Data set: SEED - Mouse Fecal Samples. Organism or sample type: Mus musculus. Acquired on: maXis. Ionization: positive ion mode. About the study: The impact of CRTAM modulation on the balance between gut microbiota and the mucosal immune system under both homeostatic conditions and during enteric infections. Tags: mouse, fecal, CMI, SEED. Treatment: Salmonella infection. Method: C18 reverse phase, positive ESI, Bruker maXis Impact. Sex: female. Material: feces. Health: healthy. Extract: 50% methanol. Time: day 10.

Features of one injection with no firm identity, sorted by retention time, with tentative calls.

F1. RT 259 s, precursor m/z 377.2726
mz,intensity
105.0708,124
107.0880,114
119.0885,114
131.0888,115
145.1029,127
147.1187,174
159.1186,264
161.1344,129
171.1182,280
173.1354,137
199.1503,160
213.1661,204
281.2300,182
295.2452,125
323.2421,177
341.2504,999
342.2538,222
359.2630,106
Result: [M+H-H2O]+ of C23H38O5; best candidate, uncertain: Norcholic acid, CC(CC(=O)O)C1CCC2C3C(O)CC4CC(O)CCC4(C)C3CC(O)C12C. Likely class: Steroids and steroid derivatives. (p = 0.57).
Structure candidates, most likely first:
- Norcholic acid, CC(CC(=O)O)C1CCC2C3C(O)CC4CC(O)CCC4(C)C3CC(O)C12C as [M+H-H2O]+ (0.57)
- Noravicholic acid, CC(CC(=O)O)C1C(O)CC2C3C(O)CC4CC(O)CCC4(C)C3CCC21C as [M+H-H2O]+ (0.06)
- CC(CC(=O)O)C1CCC2C3C=CC4CC(O)CCC4(C)C3CC(O)C12C as [M+H]+ (0.05)
- Norhyocholic acid, CC(CC(=O)O)C1CCC2C3C(O)C(O)C4CC(O)CCC4(C)C3CCC12C as [M+H-H2O]+ (0.03)
- not listed (0.29)
Peak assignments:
- m/z 105.0708 C8H9+
- m/z 145.1029 C11H13+
- m/z 147.1187 C11H15+
- m/z 159.1186 C12H15+
- m/z 161.1344 C12H17+
- m/z 171.1182 C13H15+
- m/z 199.1503 C15H19+ loss of C8H18O4
- m/z 213.1661 C16H21+ loss of C7H16O4
- m/z 281.2300 C21H29+ loss of C2H8O4
- m/z 295.2452 C22H31+ loss of CH6O4
- m/z 341.2504 C23H33O2+ loss of 2 H2O
- m/z 359.2630 C23H35O3+ loss of H2O

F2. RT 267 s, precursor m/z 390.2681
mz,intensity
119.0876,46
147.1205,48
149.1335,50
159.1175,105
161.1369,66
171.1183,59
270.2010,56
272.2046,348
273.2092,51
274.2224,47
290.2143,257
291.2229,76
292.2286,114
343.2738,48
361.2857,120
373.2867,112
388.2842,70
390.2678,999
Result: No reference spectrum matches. No confident formula. Fragments with one fitting formula: 171.1183 C13H15+, 159.1175 C12H15+, 149.1335 C11H17+.

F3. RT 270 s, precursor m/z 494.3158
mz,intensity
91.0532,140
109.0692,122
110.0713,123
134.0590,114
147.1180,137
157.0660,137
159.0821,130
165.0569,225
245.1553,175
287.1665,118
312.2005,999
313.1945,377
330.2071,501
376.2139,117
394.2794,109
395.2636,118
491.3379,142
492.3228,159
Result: Best ion formula, uncertain: C27H44NO7+. This spectrum alone may not be enough to confirm it. (p = 0.72).
Peak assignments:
- m/z 147.1180 C11H15+
- m/z 157.0660 C11H9O+
- m/z 159.0821 C11H11O+
- m/z 165.0569 C9H9O3+
- m/z 245.1553 C16H21O2+
- m/z 287.1665 C18H23O3+
- m/z 330.2071 C20H28NO3+ loss of C7H16O4
- m/z 376.2139 C21H30NO5+ loss of C6H14O2
- m/z 394.2794 C26H36NO2+ loss of CH8O5
- m/z 395.2636 C26H35O3+ loss of CH9NO4

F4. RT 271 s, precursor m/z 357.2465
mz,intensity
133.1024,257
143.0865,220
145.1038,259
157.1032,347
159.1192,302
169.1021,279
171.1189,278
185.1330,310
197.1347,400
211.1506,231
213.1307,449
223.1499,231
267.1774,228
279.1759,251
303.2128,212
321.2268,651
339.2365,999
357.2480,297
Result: Best ion formula, uncertain: C23H33O3+. (p = 0.56).
Peak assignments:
- m/z 133.1024 C10H13+
- m/z 143.0865 C11H11+
- m/z 157.1032 C12H13+
- m/z 169.1021 C13H13+ loss of C10H20O3
- m/z 171.1189 C13H15+ loss of C10H18O3
- m/z 185.1330 C14H17+ loss of C9H16O3
- m/z 197.1347 C15H17+ loss of C8H16O3
- m/z 211.1506 C16H19+ loss of C7H14O3
- m/z 223.1499 C17H19+ loss of C6H14O3
- m/z 267.1774 C19H23O+ loss of C4H10O2
- m/z 279.1759 C20H23O+ loss of C3H10O2
- m/z 303.2128 C23H27+ loss of 3 H2O
- m/z 339.2365 C23H31O2+ loss of H2O
- m/z 357.2480 C23H33O3+ precursor

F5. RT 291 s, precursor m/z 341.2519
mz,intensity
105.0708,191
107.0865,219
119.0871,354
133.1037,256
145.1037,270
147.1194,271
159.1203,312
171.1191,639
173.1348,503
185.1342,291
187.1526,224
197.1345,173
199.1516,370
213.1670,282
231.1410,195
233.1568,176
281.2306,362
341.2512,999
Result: Ion C23H33O2+, likely [M+H-2H2O]+ of C23H36O4; structure open. Likely class: Steroids and steroid derivatives. (p = 0.84).
Structure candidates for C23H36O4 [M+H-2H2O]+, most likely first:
- CC(CC(=O)O)C1CCC2C3C=CC4CC(O)CCC4(C)C3CC(O)C12C (0.08)
- CC(CC(=O)O)C1C=CC2C3C(O)CC4CC(O)CCC4(C)C3CCC12C (in silico) (0.03)
- not listed (0.89)
Peak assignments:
- m/z 105.0708 C8H9+
- m/z 107.0865 C8H11+
- m/z 119.0871 C9H11+
- m/z 171.1191 C13H15+ loss of C10H18O2
- m/z 173.1348 C13H17+ loss of C10H16O2
- m/z 185.1342 C14H17+ loss of C9H16O2
- m/z 197.1345 C15H17+ loss of C8H16O2
- m/z 231.1410 C15H19O2+ loss of C8H14
- m/z 233.1568 C15H21O2+ loss of C8H12
- m/z 341.2512 C23H33O2+ precursor

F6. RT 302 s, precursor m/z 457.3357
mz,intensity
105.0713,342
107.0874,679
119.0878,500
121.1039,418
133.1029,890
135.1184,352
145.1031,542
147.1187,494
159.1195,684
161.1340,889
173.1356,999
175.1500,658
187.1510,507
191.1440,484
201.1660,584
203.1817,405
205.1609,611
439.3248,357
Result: The ion is C29H45O4+. (p = 1.00).
Peak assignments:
- m/z 105.0713 C8H9+
- m/z 107.0874 C8H11+
- m/z 133.1029 C10H13+
- m/z 135.1184 C10H15+
- m/z 145.1031 C11H13+
- m/z 147.1187 C11H15+
- m/z 161.1340 C12H17+
- m/z 175.1500 C13H19+
- m/z 191.1440 C13H19O+
- m/z 201.1660 C15H21+
- m/z 203.1817 C15H23+
- m/z 205.1609 C14H21O+
- m/z 439.3248 C29H43O3+ loss of H2O

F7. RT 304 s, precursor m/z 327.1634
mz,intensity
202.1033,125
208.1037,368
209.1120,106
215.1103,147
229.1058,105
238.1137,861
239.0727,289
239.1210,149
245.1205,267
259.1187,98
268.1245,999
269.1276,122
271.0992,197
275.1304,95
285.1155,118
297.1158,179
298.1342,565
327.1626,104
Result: Reads as metal adduct ion. (p = 0.65)

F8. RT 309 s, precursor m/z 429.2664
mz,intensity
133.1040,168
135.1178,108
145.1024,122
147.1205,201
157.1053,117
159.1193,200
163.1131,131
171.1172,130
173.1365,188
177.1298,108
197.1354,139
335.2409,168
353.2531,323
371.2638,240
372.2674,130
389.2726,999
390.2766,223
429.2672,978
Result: [M+Na]+ of C24H38O5; a weak lead is CC(CCC(=O)O)C1CCC2C3C(=O)C(O)C4CC(O)CCC4(C)C3CCC12C or something close to it. Likely class: Steroids and steroid derivatives. (p = 0.56).
Peak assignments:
- m/z 135.1178 C10H15+
- m/z 145.1024 C11H13+
- m/z 163.1131 C11H15O+
- m/z 171.1172 C13H15+
- m/z 177.1298 C12H17O+
- m/z 197.1354 C15H17+
- m/z 335.2409 C24H31O+ loss of H7NaO4
- m/z 389.2726 C24H37O4+ loss of HNaO
- m/z 429.2672 C24H38NaO5+ precursor

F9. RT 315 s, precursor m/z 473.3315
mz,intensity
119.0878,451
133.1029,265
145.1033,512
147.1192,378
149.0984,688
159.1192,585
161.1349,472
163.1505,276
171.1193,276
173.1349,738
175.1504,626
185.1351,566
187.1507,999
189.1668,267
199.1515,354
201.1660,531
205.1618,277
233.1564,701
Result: Ion C29H45O5+, likely [M+H]+ of C29H44O5; structure open. (p = 0.86).
Peak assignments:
- m/z 133.1029 C10H13+
- m/z 145.1033 C11H13+
- m/z 163.1505 C12H19+
- m/z 171.1193 C13H15+
- m/z 173.1349 C13H17+
- m/z 175.1504 C13H19+
- m/z 185.1351 C14H17+
- m/z 187.1507 C14H19+
- m/z 201.1660 C15H21+
- m/z 233.1564 C15H21O2+

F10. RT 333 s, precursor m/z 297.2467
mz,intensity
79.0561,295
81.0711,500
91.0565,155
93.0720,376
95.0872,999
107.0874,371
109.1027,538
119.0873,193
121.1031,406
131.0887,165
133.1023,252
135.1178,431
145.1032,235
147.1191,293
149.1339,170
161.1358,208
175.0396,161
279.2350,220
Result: Tentatively the lipid FA 18:2;O (C18H32O3, [M+H]+). (p = 0.55).
Peak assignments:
- m/z 81.0711 C6H9+
- m/z 95.0872 C7H11+
- m/z 107.0874 C8H11+ loss of C10H22O3
- m/z 109.1027 C8H13+ loss of C10H20O3
- m/z 119.0873 C9H11+ loss of C9H22O3
- m/z 121.1031 C9H13+ loss of C9H20O3
- m/z 133.1023 C10H13+ loss of C8H20O3
- m/z 135.1178 C10H15+ loss of C8H18O3
- m/z 145.1032 C11H13+ loss of C7H20O3
- m/z 147.1191 C11H15+ loss of C7H18O3
- m/z 149.1339 C11H17+ loss of C7H16O3
- m/z 279.2350 C18H31O2+ loss of H2O

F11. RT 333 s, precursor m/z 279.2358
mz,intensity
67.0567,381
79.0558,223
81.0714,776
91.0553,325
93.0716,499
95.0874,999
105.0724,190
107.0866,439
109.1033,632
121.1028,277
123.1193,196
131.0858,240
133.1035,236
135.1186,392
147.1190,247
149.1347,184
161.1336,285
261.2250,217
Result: The ion is C18H31O2+. Likely class: Fatty Acyls. (p = 1.00).
Peak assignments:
- m/z 79.0558 C6H7+
- m/z 81.0714 C6H9+ loss of C12H22O2
- m/z 91.0553 C7H7+ loss of C11H24O2
- m/z 93.0716 C7H9+ loss of C11H22O2
- m/z 107.0866 C8H11+ loss of C10H20O2
- m/z 121.1028 C9H13+ loss of C9H18O2
- m/z 131.0858 C10H11+ loss of C8H20O2
- m/z 135.1186 C10H15+ loss of C8H16O2
- m/z 147.1190 C11H15+ loss of C7H16O2
- m/z 149.1347 C11H17+ loss of C7H14O2
- m/z 161.1336 C12H17+ loss of C6H14O2
- m/z 261.2250 C18H29O+ loss of H2O

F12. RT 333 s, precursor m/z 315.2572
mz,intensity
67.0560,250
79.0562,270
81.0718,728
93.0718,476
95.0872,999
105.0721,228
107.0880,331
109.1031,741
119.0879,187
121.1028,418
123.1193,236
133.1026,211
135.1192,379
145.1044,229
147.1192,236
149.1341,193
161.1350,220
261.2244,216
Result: Ion C18H35O4+, likely [M+H]+ of C18H34O4; structure open. Some main peaks are unassigned, so the spectrum may be mixed.

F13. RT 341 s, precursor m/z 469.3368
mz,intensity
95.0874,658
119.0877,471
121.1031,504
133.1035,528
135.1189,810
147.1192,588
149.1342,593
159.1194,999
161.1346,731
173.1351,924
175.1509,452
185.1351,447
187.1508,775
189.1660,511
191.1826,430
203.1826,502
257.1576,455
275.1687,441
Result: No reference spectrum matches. No confident formula. Fragments with one fitting formula: 161.1346 C12H17+, 149.1342 C11H17+, 135.1189 C10H15+, 121.1031 C9H13+.

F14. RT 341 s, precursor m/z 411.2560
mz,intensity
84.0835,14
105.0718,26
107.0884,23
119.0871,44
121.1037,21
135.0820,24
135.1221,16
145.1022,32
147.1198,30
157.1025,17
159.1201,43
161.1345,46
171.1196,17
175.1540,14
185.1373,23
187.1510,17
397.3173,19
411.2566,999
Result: Best ion formula, uncertain: C24H36NaO4+. This scan alone may not settle the call.

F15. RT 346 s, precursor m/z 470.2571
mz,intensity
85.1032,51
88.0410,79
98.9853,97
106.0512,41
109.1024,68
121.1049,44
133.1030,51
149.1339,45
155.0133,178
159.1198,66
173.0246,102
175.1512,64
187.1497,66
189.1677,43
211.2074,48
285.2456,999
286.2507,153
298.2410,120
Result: Tentatively the lipid LPS 14:0 (C20H40NO9P, [M+H]+). This scan alone may not settle the call. (p = 0.60).
Peak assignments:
- m/z 88.0410 C3H6NO2+
- m/z 98.9853 H4O4P+
- m/z 106.0512 C3H8NO3+
- m/z 109.1024 C8H13+
- m/z 133.1030 C10H13+
- m/z 149.1339 C11H17+
- m/z 187.1497 C14H19+
- m/z 211.2074 C14H27O+
- m/z 285.2456 C17H33O3+ loss of C3H8NO6P
- m/z 298.2410 C17H32NO3+ loss of C3H9O6P

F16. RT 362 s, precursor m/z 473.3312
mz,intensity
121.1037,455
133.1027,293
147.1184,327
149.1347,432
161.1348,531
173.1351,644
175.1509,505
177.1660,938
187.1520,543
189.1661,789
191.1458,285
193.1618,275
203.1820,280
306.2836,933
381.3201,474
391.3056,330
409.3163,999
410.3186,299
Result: Ion C29H45O5+, likely [M+H]+ of C29H44O5; structure open. Some main peaks are unassigned, so the spectrum may be mixed.

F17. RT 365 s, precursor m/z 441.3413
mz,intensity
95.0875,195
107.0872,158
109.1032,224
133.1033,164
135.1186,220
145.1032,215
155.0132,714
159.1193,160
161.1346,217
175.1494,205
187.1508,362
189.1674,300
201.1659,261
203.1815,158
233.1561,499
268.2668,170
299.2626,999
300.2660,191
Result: The ion is C29H45O3+. (p = 1.00).
Structure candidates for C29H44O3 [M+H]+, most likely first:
- Akebonic Acid, C=C1CCC2(C(=O)O)CCC3(C)C(=CCC4C5(C)CCC(O)C(C)(C)C5CCC43C)C2C1 (0.12)
- not listed (0.88)
Peak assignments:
- m/z 107.0872 C8H11+
- m/z 133.1033 C10H13+
- m/z 135.1186 C10H15+
- m/z 145.1032 C11H13+
- m/z 161.1346 C12H17+
- m/z 175.1494 C13H19+
- m/z 187.1508 C14H19+
- m/z 201.1659 C15H21+
- m/z 203.1815 C15H23+
- m/z 233.1561 C15H21O2+

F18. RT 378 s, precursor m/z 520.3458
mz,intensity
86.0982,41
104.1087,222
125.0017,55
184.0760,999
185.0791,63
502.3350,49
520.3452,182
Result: Ion C26H51NO7P+, likely [M+H]+ of C26H50NO7P; structure open. Likely class: Glycerophospholipids. (p = 0.98).
Peak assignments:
- m/z 86.0982 C5H12N+
- m/z 104.1087 C5H14NO+
- m/z 125.0017 C2H6O4P+
- m/z 502.3350 C26H49NO6P+ loss of H2O
- m/z 520.3452 C26H51NO7P+ precursor

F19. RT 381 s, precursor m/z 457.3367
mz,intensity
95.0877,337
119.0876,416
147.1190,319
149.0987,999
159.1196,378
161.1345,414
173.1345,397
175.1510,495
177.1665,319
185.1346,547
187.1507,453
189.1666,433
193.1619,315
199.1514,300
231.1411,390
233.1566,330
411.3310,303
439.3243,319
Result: Ion C29H45O4+, likely [M+H]+ of C29H44O4; structure open. (p = 0.85).
Structure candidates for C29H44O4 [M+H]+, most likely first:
- 30-Norhederagenin, C=C1CCC2(C(=O)O)CCC3(C)C(=CCC4C5(C)CCC(O)C(C)(CO)C5CCC43C)C2C1 (0.09)
- CC(C)=CCCC1=C2C(CC3(C)C2CC(O)C2C4(C)CCC(O)C(C)C4CCC23C)OC1=O (0.04)
- not listed (0.87)
Peak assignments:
- m/z 147.1190 C11H15+
- m/z 161.1345 C12H17+
- m/z 173.1345 C13H17+
- m/z 185.1346 C14H17+
- m/z 187.1507 C14H19+
- m/z 231.1411 C15H19O2+
- m/z 233.1566 C15H21O2+
- m/z 411.3310 C28H43O2+ loss of CH2O2
- m/z 439.3243 C29H43O3+ loss of H2O

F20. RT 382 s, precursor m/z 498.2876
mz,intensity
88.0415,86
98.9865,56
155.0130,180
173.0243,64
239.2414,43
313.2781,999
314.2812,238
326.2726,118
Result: Likely the lipid LPS 16:0 (C22H44NO9P, [M+H]+). (p = 0.75).
Peak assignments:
- m/z 313.2781 C19H37O3+ loss of C3H8NO6P
- m/z 326.2726 C19H36NO3+ loss of C3H9O6P

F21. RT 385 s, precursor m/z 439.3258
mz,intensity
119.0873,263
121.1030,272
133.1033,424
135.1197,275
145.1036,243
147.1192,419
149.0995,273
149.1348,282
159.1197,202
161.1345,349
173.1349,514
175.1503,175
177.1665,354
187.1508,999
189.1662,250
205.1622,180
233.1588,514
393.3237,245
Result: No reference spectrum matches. No confident formula. Fragments with one fitting formula: 173.1349 C13H17+, 161.1345 C12H17+, 133.1033 C10H13+, 121.1030 C9H13+, 119.0873 C9H11+.

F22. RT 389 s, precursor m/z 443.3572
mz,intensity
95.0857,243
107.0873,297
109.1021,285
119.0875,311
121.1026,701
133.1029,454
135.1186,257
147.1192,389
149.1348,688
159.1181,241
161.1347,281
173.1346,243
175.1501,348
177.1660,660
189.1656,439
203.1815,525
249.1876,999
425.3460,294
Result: Ion C29H47O3+, likely [M+H]+ of C29H46O3; structure open. (p = 0.90).
Peak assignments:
- m/z 95.0857 C7H11+
- m/z 107.0873 C8H11+
- m/z 109.1021 C8H13+
- m/z 119.0875 C9H11+
- m/z 121.1026 C9H13+
- m/z 133.1029 C10H13+
- m/z 135.1186 C10H15+
- m/z 159.1181 C12H15+
- m/z 161.1347 C12H17+
- m/z 173.1346 C13H17+
- m/z 175.1501 C13H19+
- m/z 177.1660 C13H21+
- m/z 189.1656 C14H21+
- m/z 203.1815 C15H23+
- m/z 249.1876 C16H25O2+ loss of C13H22O
- m/z 425.3460 C29H45O2+ loss of H2O

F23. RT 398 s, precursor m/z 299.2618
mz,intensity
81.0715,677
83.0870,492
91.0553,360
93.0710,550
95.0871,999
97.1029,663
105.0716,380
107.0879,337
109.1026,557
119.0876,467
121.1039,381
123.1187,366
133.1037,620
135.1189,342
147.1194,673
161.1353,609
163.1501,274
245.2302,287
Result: Ion C18H35O3+, likely [M+H]+ of C18H34O3; structure open. (p = 0.78).
Structure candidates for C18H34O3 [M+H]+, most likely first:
- FA 18:1+1O, CCCCCCCCC1OC1CCCCCCCC(=O)O (0.30)
- 10-Oxooctadecanoic acid, CCCCCCCCC(=O)CCCCCCCCC(=O)O (0.05)
- 12-Oxooctadecanoic acid, CCCCCCC(=O)CCCCCCCCCCC(=O)O (0.04)
- not listed (0.61)
Peak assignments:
- m/z 81.0715 C6H9+
- m/z 83.0870 C6H11+
- m/z 91.0553 C7H7+
- m/z 93.0710 C7H9+
- m/z 95.0871 C7H11+
- m/z 97.1029 C7H13+
- m/z 105.0716 C8H9+ loss of C10H26O3
- m/z 109.1026 C8H13+ loss of C10H22O3
- m/z 123.1187 C9H15+ loss of C9H20O3
- m/z 135.1189 C10H15+ loss of C8H20O3
- m/z 163.1501 C12H19+ loss of C6H16O3

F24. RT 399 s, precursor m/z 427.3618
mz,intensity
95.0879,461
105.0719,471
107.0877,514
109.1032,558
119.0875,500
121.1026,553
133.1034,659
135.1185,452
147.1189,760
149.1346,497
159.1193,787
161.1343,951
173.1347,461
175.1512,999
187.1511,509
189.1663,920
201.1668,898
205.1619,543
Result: Best ion formula, uncertain: C29H47O2+. This scan alone may not settle the call. Some main peaks are unassigned, so the spectrum may be mixed.

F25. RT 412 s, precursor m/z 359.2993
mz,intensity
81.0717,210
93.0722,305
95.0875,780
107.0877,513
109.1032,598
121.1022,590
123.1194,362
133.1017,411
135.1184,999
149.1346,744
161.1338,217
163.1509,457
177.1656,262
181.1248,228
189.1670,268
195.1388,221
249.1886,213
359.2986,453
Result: [M+H-H2O]+ of C24H40O3; best candidate, uncertain: Lithocholic acid, CC(CCC(=O)O)C1CCC2C3CCC4CC(O)CCC4(C)C3CCC12C. Likely class: Steroids and steroid derivatives. (p = 0.60).
Structure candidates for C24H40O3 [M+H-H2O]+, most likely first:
- Lithocholic acid, CC(CCC(=O)O)C1CCC2C3CCC4CC(O)CCC4(C)C3CCC12C (0.60)
- CC(CCC(=O)O)C1CCC2C3CCC4CCCC(O)C4(C)C3CCC12C (0.04)
- 7alpha-Hydroxy-5beta-cholan-24-oic Acid, CC(CCC(=O)O)C1CCC2C3C(O)CC4CCCCC4(C)C3CCC12C (0.03)
- not listed (0.33)
Peak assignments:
- m/z 121.1022 C9H13+
- m/z 133.1017 C10H13+
- m/z 135.1184 C10H15+
- m/z 149.1346 C11H17+
- m/z 161.1338 C12H17+ loss of C12H22O2
- m/z 177.1656 C13H21+ loss of C11H18O2
- m/z 181.1248 C11H17O2+ loss of C13H22
- m/z 195.1388 C12H19O2+ loss of C12H20
- m/z 249.1886 C16H25O2+ loss of C8H14
- m/z 359.2986 C24H39O2+ precursor
